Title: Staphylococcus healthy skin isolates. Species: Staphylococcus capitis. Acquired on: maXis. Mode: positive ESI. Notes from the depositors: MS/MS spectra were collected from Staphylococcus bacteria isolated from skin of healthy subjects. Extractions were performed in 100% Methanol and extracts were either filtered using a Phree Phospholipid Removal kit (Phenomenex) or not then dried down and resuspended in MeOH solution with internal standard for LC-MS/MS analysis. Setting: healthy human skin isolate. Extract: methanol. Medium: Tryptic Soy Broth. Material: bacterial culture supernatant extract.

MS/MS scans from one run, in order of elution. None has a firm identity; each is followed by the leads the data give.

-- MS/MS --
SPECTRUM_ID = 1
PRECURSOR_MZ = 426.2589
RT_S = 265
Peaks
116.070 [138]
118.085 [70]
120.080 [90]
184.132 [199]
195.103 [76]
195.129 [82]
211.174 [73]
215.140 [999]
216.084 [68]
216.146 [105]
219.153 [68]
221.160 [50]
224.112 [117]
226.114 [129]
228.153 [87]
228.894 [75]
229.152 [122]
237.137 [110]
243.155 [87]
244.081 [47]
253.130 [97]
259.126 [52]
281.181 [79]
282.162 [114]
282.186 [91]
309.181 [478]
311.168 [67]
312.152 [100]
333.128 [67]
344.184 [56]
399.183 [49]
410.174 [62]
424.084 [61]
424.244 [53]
Candidate ion formulas, none certain: C21H36N3O6+ (93% of fragment height). Low-mass fragments fit 118.085 C5H12NO2+, 116.070 C5H10NO2+.

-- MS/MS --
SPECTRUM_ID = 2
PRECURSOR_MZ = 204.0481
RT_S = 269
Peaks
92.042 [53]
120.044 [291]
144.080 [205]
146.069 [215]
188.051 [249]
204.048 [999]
Tentative composition C11H10NOS+. A better scan would help confirm this.

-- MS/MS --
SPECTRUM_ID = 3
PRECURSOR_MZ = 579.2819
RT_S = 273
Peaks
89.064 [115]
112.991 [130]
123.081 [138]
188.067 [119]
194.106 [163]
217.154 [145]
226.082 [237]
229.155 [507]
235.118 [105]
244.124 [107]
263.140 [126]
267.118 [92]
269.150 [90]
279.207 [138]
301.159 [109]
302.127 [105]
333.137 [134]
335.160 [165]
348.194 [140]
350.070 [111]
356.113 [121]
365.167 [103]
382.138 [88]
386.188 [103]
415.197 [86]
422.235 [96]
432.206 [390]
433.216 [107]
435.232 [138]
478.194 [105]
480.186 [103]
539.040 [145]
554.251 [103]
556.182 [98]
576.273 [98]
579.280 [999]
Tentative composition C29H40N4NaO7+. This ion alone may not settle the call.
Fragment ions: 123.081: C8H11O+; 422.235: C26H32NO4+ loss of C3H8N3NaO3; 579.280: C29H40N4NaO7+ (precursor)

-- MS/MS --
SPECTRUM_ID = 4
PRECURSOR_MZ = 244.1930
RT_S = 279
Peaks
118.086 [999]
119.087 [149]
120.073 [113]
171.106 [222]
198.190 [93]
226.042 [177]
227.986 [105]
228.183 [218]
C13H26NO3+; most likely C13H25NO3 as [M+H]+. No structure assigned. A better scan would help confirm this.
Fragment ions: 118.086: C5H12NO2+ loss of C8H14O
Structure candidates for C13H25NO3 [M+H]+, most likely first: 0.13 Val-C8:0, CCCCCCCC(=O)NC(C(=O)O)C(C)C; 0.03 2-(octanoylamino)pentanoic acid, CCCCCCCC(=O)NC(CCC)C(=O)O; 0.84 something else

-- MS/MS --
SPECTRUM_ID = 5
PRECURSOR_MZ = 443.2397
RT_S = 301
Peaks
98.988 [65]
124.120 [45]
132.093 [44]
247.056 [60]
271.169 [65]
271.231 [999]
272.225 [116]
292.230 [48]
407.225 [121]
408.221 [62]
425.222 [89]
The ion is C19H40O9P+.

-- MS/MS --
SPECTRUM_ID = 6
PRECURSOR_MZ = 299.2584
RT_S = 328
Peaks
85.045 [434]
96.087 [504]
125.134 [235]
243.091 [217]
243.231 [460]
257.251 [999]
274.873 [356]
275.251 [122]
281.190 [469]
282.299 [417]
Losses from the precursor: C2H2O to 257.251. Low-mass fragments fit 125.134 C9H17+.

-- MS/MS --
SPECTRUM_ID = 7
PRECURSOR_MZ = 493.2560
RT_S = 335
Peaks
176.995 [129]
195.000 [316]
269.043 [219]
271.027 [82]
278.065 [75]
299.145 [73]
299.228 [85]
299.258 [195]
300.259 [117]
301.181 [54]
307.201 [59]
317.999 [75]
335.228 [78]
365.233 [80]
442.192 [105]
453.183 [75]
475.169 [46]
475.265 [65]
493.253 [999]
Tentative composition C21H43NaO9P+. This ion alone may not settle the call.

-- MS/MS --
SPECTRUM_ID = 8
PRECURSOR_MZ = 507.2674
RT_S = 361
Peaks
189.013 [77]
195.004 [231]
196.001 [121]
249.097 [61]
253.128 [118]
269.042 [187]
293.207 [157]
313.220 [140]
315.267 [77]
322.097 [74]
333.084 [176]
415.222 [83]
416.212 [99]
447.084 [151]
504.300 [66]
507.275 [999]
Tentative composition C22H45NaO9P+. This ion alone may not settle the call.

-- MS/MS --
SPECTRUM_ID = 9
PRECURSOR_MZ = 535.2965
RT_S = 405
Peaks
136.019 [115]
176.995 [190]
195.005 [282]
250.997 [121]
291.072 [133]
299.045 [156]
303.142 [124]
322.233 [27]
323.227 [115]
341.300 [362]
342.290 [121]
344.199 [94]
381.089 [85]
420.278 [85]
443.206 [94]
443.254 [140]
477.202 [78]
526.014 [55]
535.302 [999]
Tentatively the lipid LPG 18:0 (C24H49O9P, [M+Na]+). A better scan would help confirm this.

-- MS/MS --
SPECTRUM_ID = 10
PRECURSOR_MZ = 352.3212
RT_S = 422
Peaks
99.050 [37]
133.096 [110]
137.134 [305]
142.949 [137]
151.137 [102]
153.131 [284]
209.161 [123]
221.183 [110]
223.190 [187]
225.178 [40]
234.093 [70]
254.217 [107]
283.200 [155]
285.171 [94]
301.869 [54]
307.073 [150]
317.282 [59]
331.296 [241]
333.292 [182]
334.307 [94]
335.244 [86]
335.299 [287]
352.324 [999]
Tentative composition C22H42NO2+. A better scan would help confirm this. Some main peaks are unassigned, so the spectrum may be mixed.

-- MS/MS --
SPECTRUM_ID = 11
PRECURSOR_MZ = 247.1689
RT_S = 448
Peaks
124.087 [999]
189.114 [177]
Tentative composition C12H19N6+.
Fragment ions: 124.087: C6H10N3+ loss of C6H9N3; 189.114: C10H13N4+ loss of C2H6N2

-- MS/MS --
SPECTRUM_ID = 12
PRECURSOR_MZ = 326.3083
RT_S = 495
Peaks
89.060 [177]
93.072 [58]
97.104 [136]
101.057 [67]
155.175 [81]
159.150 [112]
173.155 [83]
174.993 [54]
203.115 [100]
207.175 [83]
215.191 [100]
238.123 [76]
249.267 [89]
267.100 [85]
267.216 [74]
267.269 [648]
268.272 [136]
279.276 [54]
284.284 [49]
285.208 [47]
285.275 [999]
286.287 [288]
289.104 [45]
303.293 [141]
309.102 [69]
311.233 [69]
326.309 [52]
The ion is C20H40NO2+. A better scan would help confirm this. Some main peaks are unassigned, so the spectrum may be mixed.

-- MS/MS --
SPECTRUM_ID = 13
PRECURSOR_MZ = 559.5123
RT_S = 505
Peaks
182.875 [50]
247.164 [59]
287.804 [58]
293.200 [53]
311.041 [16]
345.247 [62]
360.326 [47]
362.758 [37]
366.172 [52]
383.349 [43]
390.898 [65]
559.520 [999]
Tentative composition C34H68N2NaO2+. This ion alone may not settle the call.

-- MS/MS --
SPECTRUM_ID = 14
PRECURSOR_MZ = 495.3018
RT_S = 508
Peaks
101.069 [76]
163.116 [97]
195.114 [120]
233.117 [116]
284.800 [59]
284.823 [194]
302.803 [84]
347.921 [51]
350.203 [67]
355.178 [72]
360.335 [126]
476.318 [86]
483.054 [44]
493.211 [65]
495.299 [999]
The ion is C29H45NaO3P+. This ion alone may not settle the call.

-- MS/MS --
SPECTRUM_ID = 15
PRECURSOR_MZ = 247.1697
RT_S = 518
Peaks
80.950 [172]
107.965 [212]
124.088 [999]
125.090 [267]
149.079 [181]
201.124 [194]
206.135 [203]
The ion at 124.088 would be the monomer if this is a proton-bound dimer. Candidate ion formulas, none certain: C13H27O2S+ (52% of fragment height).

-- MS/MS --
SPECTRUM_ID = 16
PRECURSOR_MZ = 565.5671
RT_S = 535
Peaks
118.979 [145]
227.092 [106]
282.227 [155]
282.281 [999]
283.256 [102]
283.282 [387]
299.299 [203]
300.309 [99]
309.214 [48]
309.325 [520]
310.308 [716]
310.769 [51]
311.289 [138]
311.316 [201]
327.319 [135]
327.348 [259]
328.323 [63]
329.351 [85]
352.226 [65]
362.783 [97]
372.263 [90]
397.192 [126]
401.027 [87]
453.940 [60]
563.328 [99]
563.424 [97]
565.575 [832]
Candidate ion formulas, none certain: C36H73N2O2+ (47% of fragment height).

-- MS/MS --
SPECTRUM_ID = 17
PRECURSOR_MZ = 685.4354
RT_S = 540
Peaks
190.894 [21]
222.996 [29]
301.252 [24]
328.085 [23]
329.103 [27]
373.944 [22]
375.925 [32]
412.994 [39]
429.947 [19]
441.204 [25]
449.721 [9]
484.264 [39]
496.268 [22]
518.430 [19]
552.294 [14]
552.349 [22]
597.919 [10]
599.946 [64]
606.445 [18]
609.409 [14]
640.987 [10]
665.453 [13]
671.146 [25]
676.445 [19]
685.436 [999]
The ion is C42H63NaO4P+. This ion alone may not settle the call.

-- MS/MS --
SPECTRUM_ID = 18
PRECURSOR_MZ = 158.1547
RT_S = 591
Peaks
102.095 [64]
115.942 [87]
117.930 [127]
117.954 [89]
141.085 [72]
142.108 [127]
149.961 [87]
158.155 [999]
Tentative composition C9H20NO+. A better scan would help confirm this.
